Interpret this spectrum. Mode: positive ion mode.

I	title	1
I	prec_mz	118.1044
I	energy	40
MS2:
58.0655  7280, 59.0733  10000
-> Ion formula probably C6H14NO+. What was isolated is the M+2 isotope of that ion. The spectrum may be mixed. tR 6.0 min.

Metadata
Mass spectrometer: Thermo Q Exactive HF-X Orbitrap
Method: positive ion data-dependent MS/MS
Run type: pooled QC
Run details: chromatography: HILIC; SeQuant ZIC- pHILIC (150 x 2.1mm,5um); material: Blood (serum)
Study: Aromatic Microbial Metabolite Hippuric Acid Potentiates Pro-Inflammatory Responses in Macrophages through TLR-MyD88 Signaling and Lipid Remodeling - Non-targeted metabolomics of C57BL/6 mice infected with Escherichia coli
